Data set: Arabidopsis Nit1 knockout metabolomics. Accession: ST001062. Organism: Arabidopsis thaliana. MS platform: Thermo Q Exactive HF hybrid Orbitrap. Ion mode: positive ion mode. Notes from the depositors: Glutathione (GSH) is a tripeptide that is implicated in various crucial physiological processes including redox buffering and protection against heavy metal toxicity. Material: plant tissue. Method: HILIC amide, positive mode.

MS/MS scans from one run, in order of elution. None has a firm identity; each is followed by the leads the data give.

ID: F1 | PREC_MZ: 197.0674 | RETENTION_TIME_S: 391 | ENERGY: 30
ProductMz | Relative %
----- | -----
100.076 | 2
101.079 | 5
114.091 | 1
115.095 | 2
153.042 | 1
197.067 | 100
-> The ion is C6H14NO4S+. What was isolated is the M+1 isotope of that ion.

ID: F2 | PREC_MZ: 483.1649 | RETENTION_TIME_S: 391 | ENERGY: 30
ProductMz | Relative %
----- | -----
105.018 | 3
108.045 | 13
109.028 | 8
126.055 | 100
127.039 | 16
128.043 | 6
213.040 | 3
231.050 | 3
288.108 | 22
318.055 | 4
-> By mass alone: 127.039 C6H7O3+, 126.055 C6H8NO2+, 109.028 C6H5O2+, 108.045 C6H6NO+. No confident formula. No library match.

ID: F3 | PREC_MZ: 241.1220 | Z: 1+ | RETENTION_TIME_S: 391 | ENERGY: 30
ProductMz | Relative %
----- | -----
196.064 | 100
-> The ion is C8H21N2O4S+. This scan alone may not settle the call.
Peak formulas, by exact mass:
196.064: C6H14NO4S+ loss of C2H7N

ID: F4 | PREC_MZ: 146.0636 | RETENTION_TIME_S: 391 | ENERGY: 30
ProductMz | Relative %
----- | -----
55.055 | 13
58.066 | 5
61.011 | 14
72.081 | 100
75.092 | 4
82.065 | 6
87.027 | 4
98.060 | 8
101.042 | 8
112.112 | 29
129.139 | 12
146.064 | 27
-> C6H12NOS+; most likely C6H11NOS as [M+H]+. No structure assigned. The spectrum may be mixed.
Peak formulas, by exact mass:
55.055: C4H7+ loss of C2H5NOS
58.066: C3H8N+ loss of C3H4OS
61.011: C2H5S+ loss of C4H7NO
72.081: C4H10N+ loss of C2H2OS
82.065: C5H8N+ loss of CH4OS
87.027: C4H7S+ loss of C2H5NO
98.060: C5H8NO+ loss of CH4S
101.042: C5H9S+ loss of CH3NO
146.064: C6H12NOS+ (precursor)
Candidates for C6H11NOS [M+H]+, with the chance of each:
2-propan-2-yl-1,3-thiazolidin-4-one, CC(C)C1NC(=O)CS1: 0.07
6,6-dimethylthiomorpholin-3-one, CC1(C)CNC(=O)CS1: 0.05
2-propyl-1,3-thiazolidin-4-one, CCCC1NC(=O)CS1: 0.04
something else: 0.84

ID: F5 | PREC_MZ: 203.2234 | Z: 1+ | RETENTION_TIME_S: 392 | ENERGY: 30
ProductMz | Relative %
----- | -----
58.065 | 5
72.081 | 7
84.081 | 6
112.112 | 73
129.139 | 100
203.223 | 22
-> C10H27N4+; most likely C10H26N4 as [M+H]+. No structure assigned. Likely class: Organonitrogen compounds.
Peak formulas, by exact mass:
58.065: C3H8N+
72.081: C4H10N+
84.081: C5H10N+
129.139: C7H17N2+ loss of C3H10N2
203.223: C10H27N4+ (precursor)
Candidates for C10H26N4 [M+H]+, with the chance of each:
Spermine, NCCCNCCCCNCCCN: 0.30
something else: 0.70

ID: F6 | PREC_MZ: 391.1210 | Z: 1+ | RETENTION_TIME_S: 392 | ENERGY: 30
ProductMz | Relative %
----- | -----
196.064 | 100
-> [2M+H]+ of C6H13NO4S, probably MES, O=S(=O)(O)CCN1CCOCC1. This ion alone may not settle the call.
Peak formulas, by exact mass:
196.064: C6H14NO4S+

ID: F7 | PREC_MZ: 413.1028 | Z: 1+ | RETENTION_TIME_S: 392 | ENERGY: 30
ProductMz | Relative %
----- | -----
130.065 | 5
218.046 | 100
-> [2M+Na]+ of C6H13NO4S; a weak lead is MES, O=S(=O)(O)CCN1CCOCC1 or something close to it. This ion alone may not settle the call.
Peak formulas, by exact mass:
130.065: C9H8N+
218.046: C6H13NNaO4S+

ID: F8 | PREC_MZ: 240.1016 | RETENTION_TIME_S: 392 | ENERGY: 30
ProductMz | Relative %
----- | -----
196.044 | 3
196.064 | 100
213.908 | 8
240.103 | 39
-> Candidate ion formulas, none certain: C7H18N3O4S+, score 0.44. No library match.

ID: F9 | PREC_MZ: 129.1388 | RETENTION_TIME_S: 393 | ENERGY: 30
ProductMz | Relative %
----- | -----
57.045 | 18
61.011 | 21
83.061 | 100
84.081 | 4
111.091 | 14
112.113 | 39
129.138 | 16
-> Tentative composition C7H17N2+. May be an in-source fragment. The spectrum may be mixed.

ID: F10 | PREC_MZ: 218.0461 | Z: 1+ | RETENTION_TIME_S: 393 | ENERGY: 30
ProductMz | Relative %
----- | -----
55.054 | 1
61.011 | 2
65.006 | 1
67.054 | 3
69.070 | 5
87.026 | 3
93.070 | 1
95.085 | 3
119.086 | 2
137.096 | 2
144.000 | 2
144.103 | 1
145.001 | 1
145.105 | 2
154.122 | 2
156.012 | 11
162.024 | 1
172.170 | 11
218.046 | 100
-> The ion is C6H13NNaO4S+. This ion alone may not settle the call.

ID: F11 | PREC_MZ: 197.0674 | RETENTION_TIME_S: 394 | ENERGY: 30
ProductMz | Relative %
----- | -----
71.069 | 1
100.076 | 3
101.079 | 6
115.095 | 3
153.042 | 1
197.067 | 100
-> The ion is C6H14NO4S+. What was isolated is the M+1 isotope of that ion.

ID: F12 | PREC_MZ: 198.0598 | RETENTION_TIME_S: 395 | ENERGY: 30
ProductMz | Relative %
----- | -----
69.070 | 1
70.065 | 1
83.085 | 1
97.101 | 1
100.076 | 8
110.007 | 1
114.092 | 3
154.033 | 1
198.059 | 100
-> [M+H]+ of C6H12FNO3S, probably 2-morpholin-4-ylethanesulfonyl fluoride, O=S(=O)(F)CCN1CCOCC1. The spectrum may be mixed.
Peak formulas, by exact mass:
69.070: C5H9+
70.065: C4H8N+
83.085: C6H11+
100.076: C5H10NO+ methylene-morpholinium
114.092: C6H12NO+ (*CCN1CCOCC1)
154.033: C4H9FNO2S+ loss of C2H4O
198.059: C6H13FNO3S+ (precursor)
Candidates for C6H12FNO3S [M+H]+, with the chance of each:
2-morpholin-4-ylethanesulfonyl fluoride, O=S(=O)(F)CCN1CCOCC1: 0.75
something else: 0.25

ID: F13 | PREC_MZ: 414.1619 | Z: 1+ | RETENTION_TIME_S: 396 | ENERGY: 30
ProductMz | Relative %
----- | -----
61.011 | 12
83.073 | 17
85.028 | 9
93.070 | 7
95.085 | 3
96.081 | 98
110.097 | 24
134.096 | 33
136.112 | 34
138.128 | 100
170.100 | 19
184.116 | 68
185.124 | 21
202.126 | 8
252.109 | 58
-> C16H32NO7S2+; most likely C16H31NO7S2 as [M+H]+. No structure assigned. Likely class: Organooxygen compounds.
Peak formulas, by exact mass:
61.011: C2H5S+
85.028: C4H5O2+
93.070: C7H9+
96.081: C6H10N+
110.097: C7H12N+
134.096: C9H12N+
136.112: C9H14N+
138.128: C9H16N+
170.100: C9H16NS+
184.116: C10H18NS+
202.126: C10H20NOS+
252.109: C10H22NO2S2+
Candidates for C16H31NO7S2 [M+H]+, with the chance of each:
CS(=O)CCCCCCCCC(=NO)SC1OC(CO)C(O)C(O)C1O: 0.15
something else: 0.85

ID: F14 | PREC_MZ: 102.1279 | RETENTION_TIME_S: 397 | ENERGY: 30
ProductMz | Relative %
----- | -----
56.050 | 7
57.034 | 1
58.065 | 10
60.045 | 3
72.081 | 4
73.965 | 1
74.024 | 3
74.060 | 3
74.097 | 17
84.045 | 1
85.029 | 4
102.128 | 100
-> Tentatively Triethylamine, CCN(CC)CC (C6H15N, [M+H]+). Likely class: Organonitrogen compounds.
Peak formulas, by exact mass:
58.065: C3H8N+ loss of C3H8
72.081: C4H10N+ loss of C2H6
74.097: C4H12N+ loss of C2H4
102.128: C6H16N+ (precursor)
Candidates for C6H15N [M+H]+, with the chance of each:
Triethylamine, CCN(CC)CC: 0.51
something else: 0.49

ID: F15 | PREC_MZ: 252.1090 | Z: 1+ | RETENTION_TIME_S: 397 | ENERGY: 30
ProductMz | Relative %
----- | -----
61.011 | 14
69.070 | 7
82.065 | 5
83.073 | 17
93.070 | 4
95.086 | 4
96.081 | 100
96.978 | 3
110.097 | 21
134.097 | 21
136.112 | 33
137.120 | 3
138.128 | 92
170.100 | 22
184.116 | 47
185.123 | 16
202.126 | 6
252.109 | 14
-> Tentative composition C10H22NO2S2+. This ion alone may not settle the call.
Peak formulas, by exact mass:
61.011: C2H5S+
69.070: C5H9+
82.065: C5H8N+
93.070: C7H9+
95.086: C7H11+
96.081: C6H10N+
110.097: C7H12N+
134.097: C9H12N+
136.112: C9H14N+
138.128: C9H16N+
170.100: C9H16NS+ loss of CH6O2S
184.116: C10H18NS+ loss of H4O2S
202.126: C10H20NOS+ loss of H2OS
252.109: C10H22NO2S2+ (precursor)

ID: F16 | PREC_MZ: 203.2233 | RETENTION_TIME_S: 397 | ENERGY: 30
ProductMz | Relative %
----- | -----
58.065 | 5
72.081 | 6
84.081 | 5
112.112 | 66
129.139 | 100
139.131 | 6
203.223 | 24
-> C10H27N4+; most likely C10H26N4 as [M+H]+. No structure assigned. Likely class: Organonitrogen compounds.
Peak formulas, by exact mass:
58.065: C3H8N+
72.081: C4H10N+
84.081: C5H10N+
129.139: C7H17N2+ loss of C3H10N2
203.223: C10H27N4+ (precursor)
Candidates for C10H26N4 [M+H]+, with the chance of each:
Spermine, NCCCNCCCCNCCCN: 0.30
something else: 0.70
